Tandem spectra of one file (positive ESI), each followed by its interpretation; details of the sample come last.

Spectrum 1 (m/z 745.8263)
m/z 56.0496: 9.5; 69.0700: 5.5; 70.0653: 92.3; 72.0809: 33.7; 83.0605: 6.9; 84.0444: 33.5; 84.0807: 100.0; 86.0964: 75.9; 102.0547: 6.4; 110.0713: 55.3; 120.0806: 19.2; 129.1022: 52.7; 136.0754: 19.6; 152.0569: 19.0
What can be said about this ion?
Small ions: 136.0754 C8H10NO+, 129.1022 C6H13N2O+, 120.0806 C8H10N+, 110.0713 C5H8N3+, 102.0547 C4H8NO2+, 86.0964 C5H12N+, 84.0807 C5H10N+, 84.0444 C4H6NO+, 83.0605 C4H7N2+, 72.0809 C4H10N+, 70.0653 C4H8N+, 69.0700 C5H9+, 56.0496 C3H6N+. Possible markers: 136.0754 (tyrosine immonium), 120.0806 (phenylalanine immonium), 110.0713 (histidine immonium). Formula candidates: C51H105N2+ (51% of fragment height). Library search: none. Retention 6.3 min.

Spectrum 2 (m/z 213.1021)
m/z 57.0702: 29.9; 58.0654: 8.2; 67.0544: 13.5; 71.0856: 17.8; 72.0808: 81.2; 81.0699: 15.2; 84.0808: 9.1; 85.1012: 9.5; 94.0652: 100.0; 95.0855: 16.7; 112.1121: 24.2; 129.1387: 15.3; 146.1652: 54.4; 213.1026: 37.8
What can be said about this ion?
[M+H]+ of C13H12N2O; best candidate, uncertain: 1,3-Diphenylurea, O=C(Nc1ccccc1)Nc1ccccc1. Retention 2.7 min.

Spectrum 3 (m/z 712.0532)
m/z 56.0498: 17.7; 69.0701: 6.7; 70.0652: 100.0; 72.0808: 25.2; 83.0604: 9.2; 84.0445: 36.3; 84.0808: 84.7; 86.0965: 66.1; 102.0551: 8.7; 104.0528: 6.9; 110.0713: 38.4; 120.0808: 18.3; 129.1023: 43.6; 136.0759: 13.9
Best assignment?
Small ions: 136.0759 C8H10NO+, 129.1023 C6H13N2O+, 120.0808 C8H10N+, 110.0713 C5H8N3+, 102.0551 C4H8NO2+, 86.0965 C5H12N+, 84.0808 C5H10N+, 84.0445 C4H6NO+, 83.0604 C4H7N2+, 72.0808 C4H10N+, 70.0652 C4H8N+, 69.0701 C5H9+, 56.0498 C3H6N+. Possible markers: 120.0808 (phenylalanine immonium), 110.0713 (histidine immonium), 86.0965 (leucine or isoleucine immonium). No formula scored well. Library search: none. Retention 6.1 min.

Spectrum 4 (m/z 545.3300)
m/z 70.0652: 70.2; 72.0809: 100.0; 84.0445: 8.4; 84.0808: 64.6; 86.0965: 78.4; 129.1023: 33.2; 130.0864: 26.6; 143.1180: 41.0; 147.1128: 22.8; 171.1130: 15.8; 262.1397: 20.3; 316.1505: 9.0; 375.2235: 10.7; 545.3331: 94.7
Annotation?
Small ions: 171.1130 C8H15N2O2+, 147.1128 C6H15N2O2+, 143.1180 C7H15N2O+, 130.0864 C6H12NO2+, 129.1023 C6H13N2O+, 86.0965 C5H12N+, 84.0808 C5H10N+, 84.0445 C4H6NO+, 72.0809 C4H10N+, 70.0652 C4H8N+. Possible markers: 86.0965 (leucine or isoleucine immonium), 84.0808 (lysine or pipecolate immonium), 70.0652 (proline immonium). Formula candidates: C24H45N6O8+ (100% of fragment height). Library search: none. Retention 1.4 min.

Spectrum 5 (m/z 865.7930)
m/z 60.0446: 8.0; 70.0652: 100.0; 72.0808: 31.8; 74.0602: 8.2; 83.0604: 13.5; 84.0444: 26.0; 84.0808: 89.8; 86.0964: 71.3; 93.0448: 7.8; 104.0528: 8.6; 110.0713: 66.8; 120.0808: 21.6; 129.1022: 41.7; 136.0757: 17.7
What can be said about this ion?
Small ions: 136.0757 C8H10NO+, 129.1022 C6H13N2O+, 120.0808 C8H10N+, 110.0713 C5H8N3+, 93.0448 C5H5N2+, 86.0964 C5H12N+, 84.0808 C5H10N+, 84.0444 C4H6NO+, 83.0604 C4H7N2+, 74.0602 C3H8NO+, 72.0808 C4H10N+, 70.0652 C4H8N+, 60.0446 C2H6NO+. Possible markers: 136.0757 (tyrosine immonium), 120.0808 (phenylalanine immonium), 110.0713 (histidine immonium). No formula scored well. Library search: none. Retention 6.2 min.

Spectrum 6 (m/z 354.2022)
m/z 70.0652: 39.8 C4H8N+; 72.0808: 21.9 C4H10N+; 84.0444: 21.7 C4H6NO+; 84.0808: 35.9 C5H10N+; 86.0964: 95.0 C5H12N+; 110.0713: 100.0 C5H8N3+; 120.0808: 82.3 C8H10N+; 132.1020: 36.6 C6H14NO2+; 136.0758: 18.9 C8H10NO+; 143.1179: 34.9 C7H15N2O+; 166.0863: 31.0 C9H12NO2+; 189.1235: 56.8 C8H17N2O3+; 209.1399: 14.7; 237.1347: 22.8
Which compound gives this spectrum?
Tentative composition C17H28N3O5+. (p = 0.60). Retention 0.8 min.

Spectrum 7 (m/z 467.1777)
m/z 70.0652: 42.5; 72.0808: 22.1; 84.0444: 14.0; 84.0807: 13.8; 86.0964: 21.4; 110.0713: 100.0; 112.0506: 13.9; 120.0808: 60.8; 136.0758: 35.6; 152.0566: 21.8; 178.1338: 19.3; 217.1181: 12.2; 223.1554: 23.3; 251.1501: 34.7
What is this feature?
Small ions: 136.0758 C8H10NO+, 120.0808 C8H10N+, 112.0506 C4H6N3O+, 110.0713 C5H8N3+, 86.0964 C5H12N+, 84.0807 C5H10N+, 84.0444 C4H6NO+, 72.0808 C4H10N+, 70.0652 C4H8N+. Possible markers: 136.0758 (tyrosine immonium), 120.0808 (phenylalanine immonium), 110.0713 (histidine immonium). Formula candidates: C20H27N4O9+ (95% of fragment height); C21H31N4O4S2+ (100% of fragment height). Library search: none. Retention 1.7 min.

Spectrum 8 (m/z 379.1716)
m/z 55.0182: 13.9 C3H3O+; 55.0546: 8.9 C4H7+; 75.0264: 100.0 C3H7S+; 76.0216: 14.8 C2H6NS+; 92.0528: 10.5 C3H10NS+; 115.0577: 43.3 C6H11S+; 118.0321: 9.4 C4H8NOS+; 125.0961: 11.1 C8H13O+; 130.0500: 10.0 C5H8NO3+; 248.1138: 16.7 C11H22NOS2+; 250.1294: 32.0 C11H24NOS2+; 291.1558: 8.7 C13H27N2OS2+ (loss of C3H4O3); 337.1614: 11.9 C14H29N2O3S2+ (loss of C2H2O); 379.1705: 8.9 C16H31N2O4S2+ precursor
What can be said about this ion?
Likely formula C16H30N2O4S2 ([M+H]+, ion C16H31N2O4S2+). Likely class: Carboxylic acids and derivatives. (p = 0.80). Retention 2.6 min.

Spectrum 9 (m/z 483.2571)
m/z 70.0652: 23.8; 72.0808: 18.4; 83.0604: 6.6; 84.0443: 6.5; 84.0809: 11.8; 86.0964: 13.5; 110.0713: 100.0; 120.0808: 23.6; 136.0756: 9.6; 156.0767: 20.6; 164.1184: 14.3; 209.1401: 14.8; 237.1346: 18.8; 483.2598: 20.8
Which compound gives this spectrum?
Small ions: 164.1184 C9H14N3+, 156.0767 C6H10N3O2+, 136.0756 C8H10NO+, 120.0808 C8H10N+, 110.0713 C5H8N3+, 86.0964 C5H12N+, 84.0809 C5H10N+, 84.0443 C4H6NO+, 83.0604 C4H7N2+, 72.0808 C4H10N+, 70.0652 C4H8N+. Possible markers: 120.0808 (phenylalanine immonium), 110.0713 (histidine immonium), 70.0652 (proline immonium). Formula candidates: C21H35N6O7+ (100% of fragment height). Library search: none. Retention 1.8 min.

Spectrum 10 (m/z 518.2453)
m/z 56.0499: 12.6 C3H6N+; 70.0652: 65.0 C4H8N+; 72.0808: 55.2 C4H10N+; 83.0605: 13.9 C4H7N2+; 84.0444: 94.1 C4H6NO+; 84.0808: 74.7 C5H10N+; 86.0965: 100.0 C5H12N+; 101.0710: 12.1 C4H9N2O+; 102.0550: 56.5 C4H8NO2+; 115.0867: 12.0 C5H11N2O+; 129.0658: 25.3 C5H9N2O2+; 129.1022: 31.7 C6H13N2O+; 130.0502: 13.7 C5H8NO3+; 197.1284: 11.9 C10H17N2O2+
Best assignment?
Likely formula C21H35N5O10 ([M+H]+, ion C21H36N5O10+). (p = 0.72). Retention 1.5 min.

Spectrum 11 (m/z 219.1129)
m/z 60.0447: 20.8 C2H6NO+; 72.0808: 100.0 C4H10N+; 74.0601: 24.9 C3H8NO+; 86.0965: 38.9; 113.0597: 22.3 C6H9O2+; 120.0808: 45.4 C8H10N+ (loss of C4H5NO2); 132.0808: 13.7 C9H10N+ (loss of C3H5NO2); 132.1019: 12.3; 136.9313: 30.7; 154.9420: 37.3; 160.0755: 11.1 C10H10NO+ (loss of C2H5NO); 172.9532: 28.0; 173.1288: 11.1; 219.1130: 13.2 C12H15N2O2+ precursor
What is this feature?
Tentative composition C12H15N2O2+. (p = 0.60). Retention 6.2 min.

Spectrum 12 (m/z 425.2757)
m/z 70.0652: 100.0 C4H8N+; 72.0808: 67.5 C4H10N+; 86.0964: 77.1 C5H12N+; 110.0713: 7.6 C5H8N3+; 116.0706: 29.2 C5H10NO2+; 120.0807: 6.4 C8H10N+; 169.1335: 5.5 C9H17N2O+; 171.1491: 11.5 C9H19N2O+; 185.1649: 17.2 C10H21N2O+; 199.1442: 14.6 C10H19N2O2+; 213.1597: 17.7 C11H21N2O2+; 215.1390: 27.8 C10H19N2O3+; 229.1547: 14.6 C11H21N2O3+; 312.2277: 10.3 C16H30N3O3+
Which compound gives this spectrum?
Likely formula C21H36N4O5 ([M+H]+, ion C21H37N4O5+). This scan alone may not settle the call. (p = 0.93). Retention 2.3 min.
Chance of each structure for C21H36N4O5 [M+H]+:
  CCC(C)C(N)C(=O)N1CCCC1C(=O)N1CCCC1C(=O)NC(C(=O)O)C(C)C (in silico) 0.11
  CC(C)CC(N)C(=O)N1CCCC1C(=O)N1CCCC1C(=O)NC(C(=O)O)C(C)C (in silico) 0.06
  none of these 0.83

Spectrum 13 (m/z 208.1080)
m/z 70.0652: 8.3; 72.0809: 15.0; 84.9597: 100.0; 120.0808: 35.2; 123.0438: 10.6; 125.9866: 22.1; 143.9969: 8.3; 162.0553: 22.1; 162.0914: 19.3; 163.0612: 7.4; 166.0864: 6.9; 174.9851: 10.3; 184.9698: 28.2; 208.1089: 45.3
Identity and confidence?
Tentative composition C10H14N3O2+. Much of the strong signal is not assigned to this ion. Retention 6.5 min.

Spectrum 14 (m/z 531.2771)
m/z 70.0652: 85.6 C4H8N+; 72.0808: 50.0 C4H10N+; 83.0604: 9.8 C4H7N2+; 84.0444: 53.0 C4H6NO+; 84.0808: 30.5 C5H10N+; 86.0965: 100.0 C5H12N+; 101.0710: 30.2 C4H9N2O+; 102.0551: 12.5 C4H8NO2+; 110.0714: 11.5 C5H8N3+; 129.1023: 16.8 C6H13N2O+; 130.0865: 10.7 C6H12NO2+; 147.1127: 11.6 C6H15N2O2+; 157.1335: 13.0 C8H17N2O+; 313.1857: 10.4 C13H29O8+
Best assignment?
Tentative composition C22H39N6O9+. Another ion of the same compound would help confirm this. (p = 0.79). Retention 1.4 min.

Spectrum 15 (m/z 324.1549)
m/z 56.0498: 7.6 C3H6N+; 70.0652: 30.8 C4H8N+; 72.0808: 24.5 C4H10N+; 74.0601: 13.6 C3H8NO+; 84.0444: 23.9 C4H6NO+; 84.0808: 43.2 C5H10N+; 86.0964: 37.6 C5H12N+; 102.0550: 9.5 C4H8NO2+; 110.0713: 19.7 C5H8N3+; 120.0808: 100.0 C8H10N+; 129.1023: 14.8 C6H13N2O+; 166.0863: 7.6 C9H12NO2+; 177.1023: 29.7 C10H13N2O+; 306.1450: 12.1 C15H20N3O4+ (loss of H2O)
Annotation?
Tentatively Ala-Ser-Phe, CC(N)C(=O)NC(CO)C(=O)NC(Cc1ccccc1)C(=O)O or a related isomer (C15H21N3O5, [M+H]+). (p = 0.51). Retention 1.1 min.
Chance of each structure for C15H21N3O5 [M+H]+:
  Ala-Ser-Phe, CC(N)C(=O)NC(CO)C(=O)NC(Cc1ccccc1)C(=O)O 0.15
  Ala-Phe-Ser, CC(N)C(=O)NC(Cc1ccccc1)C(=O)NC(CO)C(=O)O 0.04
  Gly-Thr-Phe, CC(O)C(NC(=O)CN)C(=O)NC(Cc1ccccc1)C(=O)O 0.03
  Gly-Phe-Thr, CC(O)C(NC(=O)C(Cc1ccccc1)NC(=O)CN)C(=O)O 0.03
  Ser-Ala-Phe, CC(NC(=O)C(N)CO)C(=O)NC(Cc1ccccc1)C(=O)O 0.03
  none of these 0.72

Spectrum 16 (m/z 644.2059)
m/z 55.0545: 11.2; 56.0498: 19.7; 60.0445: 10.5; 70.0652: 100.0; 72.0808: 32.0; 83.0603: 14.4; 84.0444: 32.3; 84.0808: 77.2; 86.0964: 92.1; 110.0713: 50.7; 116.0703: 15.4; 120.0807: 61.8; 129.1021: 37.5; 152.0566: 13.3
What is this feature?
Small ions: 129.1021 C6H13N2O+, 120.0807 C8H10N+, 116.0703 C5H10NO2+, 110.0713 C5H8N3+, 86.0964 C5H12N+, 84.0808 C5H10N+, 84.0444 C4H6NO+, 83.0603 C4H7N2+, 72.0808 C4H10N+, 70.0652 C4H8N+, 60.0445 C2H6NO+, 56.0498 C3H6N+, 55.0545 C4H7+. Possible markers: 120.0807 (phenylalanine immonium), 110.0713 (histidine immonium), 86.0964 (leucine or isoleucine immonium). No formula scored well. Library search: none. Retention 6.0 min.

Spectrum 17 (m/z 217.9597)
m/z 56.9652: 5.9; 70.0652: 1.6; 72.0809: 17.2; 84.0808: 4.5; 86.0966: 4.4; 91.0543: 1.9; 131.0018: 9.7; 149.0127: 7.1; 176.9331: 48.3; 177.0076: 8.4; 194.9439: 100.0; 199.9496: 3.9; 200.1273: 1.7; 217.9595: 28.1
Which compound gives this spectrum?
Probably not a sample metabolite as such: salt cluster ion, C4H7NO3NaK2+. (p = 0.97). Retention 7.5 min.

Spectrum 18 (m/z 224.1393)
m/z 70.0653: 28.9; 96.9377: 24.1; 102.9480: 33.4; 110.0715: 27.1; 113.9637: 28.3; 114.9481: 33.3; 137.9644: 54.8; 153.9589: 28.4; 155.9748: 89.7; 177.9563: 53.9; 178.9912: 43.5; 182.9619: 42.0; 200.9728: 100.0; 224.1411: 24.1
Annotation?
Tentative composition C11H18N3O2+. This spectrum alone may not be enough to confirm it. Much of the strong signal is not assigned to this ion. Retention 5.4 min.

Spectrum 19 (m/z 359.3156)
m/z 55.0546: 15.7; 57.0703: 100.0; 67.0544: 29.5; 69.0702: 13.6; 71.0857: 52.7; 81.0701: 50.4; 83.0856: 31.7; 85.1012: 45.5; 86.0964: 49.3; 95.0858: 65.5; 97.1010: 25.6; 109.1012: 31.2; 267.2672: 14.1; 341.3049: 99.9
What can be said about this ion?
Losses from the precursor: H2O to 341.3049. Small ions: 109.1012 C8H13+, 97.1010 C7H13+, 95.0858 C7H11+, 86.0964 C5H12N+, 85.1012 C6H13+, 83.0856 C6H11+, 81.0701 C6H9+, 71.0857 C5H11+, 69.0702 C5H9+, 67.0544 C5H7+, 57.0703 C4H9+, 55.0546 C4H7+. Possible markers: 86.0964 (leucine or isoleucine immonium). No formula scored well. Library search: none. Retention 6.5 min.

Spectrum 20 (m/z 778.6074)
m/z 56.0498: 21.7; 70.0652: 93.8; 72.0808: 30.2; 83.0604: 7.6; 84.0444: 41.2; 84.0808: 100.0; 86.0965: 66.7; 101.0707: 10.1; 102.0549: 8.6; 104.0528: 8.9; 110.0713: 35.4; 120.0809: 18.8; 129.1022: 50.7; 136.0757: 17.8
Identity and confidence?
Small ions: 136.0757 C8H10NO+, 129.1022 C6H13N2O+, 120.0809 C8H10N+, 110.0713 C5H8N3+, 102.0549 C4H8NO2+, 101.0707 C4H9N2O+, 86.0965 C5H12N+, 84.0808 C5H10N+, 84.0444 C4H6NO+, 83.0604 C4H7N2+, 72.0808 C4H10N+, 70.0652 C4H8N+, 56.0498 C3H6N+. Possible markers: 136.0757 (tyrosine immonium), 120.0809 (phenylalanine immonium), 110.0713 (histidine immonium). No formula scored well. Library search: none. Retention 6.3 min.

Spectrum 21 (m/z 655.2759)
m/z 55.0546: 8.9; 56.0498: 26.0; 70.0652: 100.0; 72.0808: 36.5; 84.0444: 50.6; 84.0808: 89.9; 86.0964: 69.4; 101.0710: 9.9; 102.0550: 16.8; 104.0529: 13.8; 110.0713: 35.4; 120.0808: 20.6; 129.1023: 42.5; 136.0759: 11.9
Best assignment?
Small ions: 136.0759 C8H10NO+, 129.1023 C6H13N2O+, 120.0808 C8H10N+, 110.0713 C5H8N3+, 102.0550 C4H8NO2+, 101.0710 C4H9N2O+, 86.0964 C5H12N+, 84.0808 C5H10N+, 84.0444 C4H6NO+, 72.0808 C4H10N+, 70.0652 C4H8N+, 56.0498 C3H6N+, 55.0546 C4H7+. Possible markers: 120.0808 (phenylalanine immonium), 110.0713 (histidine immonium), 86.0964 (leucine or isoleucine immonium). Formula candidates: C36H39N4O8+ (91% of fragment height). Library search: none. Retention 6.1 min.

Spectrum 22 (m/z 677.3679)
m/z 70.0651: 100.0 C4H8N+; 72.0807: 2.8; 86.0963: 27.1 C5H12N+; 104.0527: 3.3; 120.0807: 59.2 C8H10N+; 127.0865: 16.5 C6H11N2O+; 133.0317: 2.2; 150.0583: 7.1 C5H12NO2S+; 155.0813: 36.1 C7H11N2O2+; 177.1021: 9.1 C10H13N2O+; 199.1804: 2.8; 297.1265: 7.5; 302.1495: 11.3; 451.2006: 57.9 C21H31N4O5S+
What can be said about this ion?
Tentative composition C33H53N6O7S+. (p = 0.62). Retention 2.4 min.

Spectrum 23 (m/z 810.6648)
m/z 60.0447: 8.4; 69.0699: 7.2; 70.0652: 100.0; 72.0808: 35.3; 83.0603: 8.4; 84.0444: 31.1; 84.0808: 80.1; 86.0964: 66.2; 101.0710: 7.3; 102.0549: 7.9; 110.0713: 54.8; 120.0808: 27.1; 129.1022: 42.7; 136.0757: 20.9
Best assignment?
Small ions: 136.0757 C8H10NO+, 129.1022 C6H13N2O+, 120.0808 C8H10N+, 110.0713 C5H8N3+, 102.0549 C4H8NO2+, 101.0710 C4H9N2O+, 86.0964 C5H12N+, 84.0808 C5H10N+, 84.0444 C4H6NO+, 83.0603 C4H7N2+, 72.0808 C4H10N+, 70.0652 C4H8N+, 69.0699 C5H9+, 60.0447 C2H6NO+. Possible markers: 136.0757 (tyrosine immonium), 120.0808 (phenylalanine immonium), 110.0713 (histidine immonium). No formula scored well. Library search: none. Retention 6.1 min.

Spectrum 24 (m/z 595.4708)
m/z 56.0495: 1.5; 67.0543: 4.0 C5H7+; 81.0699: 7.8 C6H9+; 82.0652: 9.1; 95.0854: 8.4 C7H11+; 104.1071: 3.6; 221.0029: 2.0; 264.2688: 23.1; 265.2722: 18.5; 291.9737: 1.9; 303.2295: 16.5 C18H32NaO2+; 315.2294: 100.0 C19H32NaO2+; 577.5723: 2.9; 595.4703: 15.1 C37H64NaO4+ precursor
Which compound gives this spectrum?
Tentatively CCCCCC=CCC=CCCCCCCCC(=O)OC(C=CCC=CCCCCCC)CCCCCCC(=O)O or a related isomer (C37H64O4, [M+Na]+). Likely class: Fatty Acyls. (p = 0.54). Retention 4.5 min.
Chance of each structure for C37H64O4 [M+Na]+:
  CCCCCC=CCC=CCCCCCCCC(=O)OC(C=CCC=CCCCCCC)CCCCCCC(=O)O 0.54
  octadeca-9,12-dienoyloxymethyl octadeca-9,12-dienoate, CCCCCC=CCC=CCCCCCCCC(=O)OCOC(=O)CCCCCCCC=CCC=CCCCCC 0.05
  CCCCCC=CCC=CC(CCCCCCC(=O)O)OC(=O)CCCCCCCC=CCC=CCCCCCC 0.04
  none of these 0.37

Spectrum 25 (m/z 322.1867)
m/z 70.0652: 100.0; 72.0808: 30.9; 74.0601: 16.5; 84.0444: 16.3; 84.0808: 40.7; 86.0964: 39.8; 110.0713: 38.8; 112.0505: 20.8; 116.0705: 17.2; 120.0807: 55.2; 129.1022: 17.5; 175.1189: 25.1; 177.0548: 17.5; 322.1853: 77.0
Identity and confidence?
Small ions: 129.1022 C6H13N2O+, 120.0807 C8H10N+, 116.0705 C5H10NO2+, 112.0505 C4H6N3O+, 110.0713 C5H8N3+, 86.0964 C5H12N+, 84.0808 C5H10N+, 84.0444 C4H6NO+, 74.0601 C3H8NO+, 72.0808 C4H10N+, 70.0652 C4H8N+. Possible markers: 120.0807 (phenylalanine immonium), 110.0713 (histidine immonium), 86.0964 (leucine or isoleucine immonium). Formula candidates: C15H24N5O3+ (100% of fragment height). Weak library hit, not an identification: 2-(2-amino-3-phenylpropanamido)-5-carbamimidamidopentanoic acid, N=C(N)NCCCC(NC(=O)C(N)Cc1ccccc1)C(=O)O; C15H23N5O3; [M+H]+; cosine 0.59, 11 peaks. Retention 0.8 min.

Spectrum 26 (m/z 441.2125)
m/z 70.0652: 100.0 C4H8N+; 72.0809: 28.4 C4H10N+; 84.0445: 16.3 C4H6NO+; 84.0808: 40.3 C5H10N+; 86.0964: 20.1 C5H12N+; 110.0713: 77.7 C5H8N3+; 120.0808: 60.1 C8H10N+; 146.0600: 26.4 C9H8NO+; 156.0769: 23.9 C6H10N3O2+; 166.0863: 44.2 C9H12NO2+; 188.0707: 55.3 C11H10NO2+; 205.0972: 23.4 C11H13N2O2+; 213.1230: 11.9 C10H17N2O3+; 237.1231: 42.3 C12H17N2O3+
Identity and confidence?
Likely formula C23H28N4O5 ([M+H]+, ion C23H29N4O5+). (p = 0.72). Retention 1.1 min.

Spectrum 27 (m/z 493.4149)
m/z 55.0546: 10.0 C4H7+; 57.0702: 8.8 C4H9+; 67.0544: 1.5; 71.0856: 4.7 C5H11+; 81.0699: 2.3; 83.0855: 8.2 C6H11+; 85.1012: 2.5 C6H13+; 95.0855: 3.8 C7H11+; 100.1121: 26.5 C6H14N+; 109.1012: 1.6; 156.0808: 58.3 C11H10N+; 256.2633: 3.3 C16H34NO+; 338.3419: 2.8 C22H44NO+; 493.4152: 100.0 C33H53N2O+ precursor
Which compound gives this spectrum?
Likely formula C33H53N2O ([M]+, ion C33H53N2O+). Likely class: Pyridines and derivatives. (p = 0.85). Retention 3.0 min.

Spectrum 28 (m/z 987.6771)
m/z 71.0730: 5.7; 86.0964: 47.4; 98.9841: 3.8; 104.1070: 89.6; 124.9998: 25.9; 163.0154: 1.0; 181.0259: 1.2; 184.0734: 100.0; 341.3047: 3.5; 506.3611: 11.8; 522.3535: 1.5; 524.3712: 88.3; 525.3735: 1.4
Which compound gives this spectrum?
Small ions: 104.1070 C5H14NO+, 86.0964 C5H12N+. Possible markers: 104.1070 (choline). No formula scored well. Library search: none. Retention 3.1 min.

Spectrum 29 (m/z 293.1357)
m/z 70.0653: 2.3; 83.0604: 8.7 C4H7N2+; 84.0808: 3.6; 93.0448: 5.4 C5H5N2+; 95.0604: 2.2; 110.0713: 100.0 C5H8N3+; 118.0863: 2.8; 123.0553: 2.4; 136.0757: 1.8; 156.0769: 31.0 C6H10N3O2+; 202.1088: 4.6 C10H12N5+ (loss of C2H5NO3); 258.0987: 3.7; 275.1252: 41.1 C12H15N6O2+ (loss of H2O); 293.1353: 5.6 C12H17N6O3+ precursor
Best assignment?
[M+H]+ of C12H16N6O3; probably His-his, NC(Cc1c[nH]cn1)C(=O)NC(Cc1c[nH]cn1)C(=O)O or a near isomer. Likely class: Carboxylic acids and derivatives. (p = 0.76). Retention 0.4 min.
Chance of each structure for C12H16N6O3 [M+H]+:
  His-his, NC(Cc1c[nH]cn1)C(=O)NC(Cc1c[nH]cn1)C(=O)O 0.76
  none of these 0.24

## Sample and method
Species: Mus musculus
Instrument: Q Exactive
Preparation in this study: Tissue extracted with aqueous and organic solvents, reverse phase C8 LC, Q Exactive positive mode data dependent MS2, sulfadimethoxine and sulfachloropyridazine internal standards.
This injection: distance from anus: 50 cm; method: C8 reverse phase, positive mode, Q Exactive ddMS2; time: 89 days post infection; treatment: uninfected control; material: small intestine tissue; setting: duodenum; health: healthy
Data set: Mice GIMap Small-Intestine Positive
